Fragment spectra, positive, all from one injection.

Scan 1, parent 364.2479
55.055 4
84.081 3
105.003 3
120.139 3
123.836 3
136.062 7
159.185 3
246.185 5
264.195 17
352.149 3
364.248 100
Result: Main product ions: 264.195 C16H26NO2+, 246.185 C16H24NO+, 55.055 C4H7+. Best ion formula, uncertain: C21H34NO4+. It comes off at 3.9 min.
Candidates for C21H33NO4 [M+H]+, with the chance of each: CC(C)(C)OC(=O)N1C(CCCCOCc2ccccc2)COC1(C)C: 17%; CC1CC(=O)C23CCCN(C(=O)OC(C)(C)C)CCCC2C(=O)CC3C1: 4%; other: 79%

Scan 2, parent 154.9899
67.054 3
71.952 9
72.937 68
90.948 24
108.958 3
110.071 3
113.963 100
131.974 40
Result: Likely inorganic or metal-containing ion. It comes off at 3.9 min.

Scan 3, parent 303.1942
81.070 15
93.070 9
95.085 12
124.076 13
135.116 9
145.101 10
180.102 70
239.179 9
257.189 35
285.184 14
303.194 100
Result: Best ion formula, uncertain: C19H27O3+. It comes off at 3.9 min.
Candidates for C19H26O3 [M+H]+, with the chance of each: CC12CCCC3(COC1=O)C1CCC4CC1(CCC23)CC4=O: 15%; C=C1C2C3(C)CCCC2(COC3=O)C2CCC3CC12CC3O: 5%; CC12CCCC3(OC1=O)C2CCC12CC(=O)C(CCC13C)C2: 5%; other: 75%

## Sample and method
Organism or sample type: Mus musculus
Acquired on: Q Exactive
Study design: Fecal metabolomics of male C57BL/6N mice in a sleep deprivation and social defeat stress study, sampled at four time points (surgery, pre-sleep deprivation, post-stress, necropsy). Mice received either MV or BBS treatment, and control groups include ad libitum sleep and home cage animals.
Latitude and longitude as deposited: 42.06 N, 87.67 W
Sleep: ad libitum
Strain: C57BL/6N
Extract: methanol-water (1:1)
Treatment: BBS (control)
Method: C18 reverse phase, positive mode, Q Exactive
Material: stool
Time: pre sleep deprivation
Project: ONR Primary - Stool
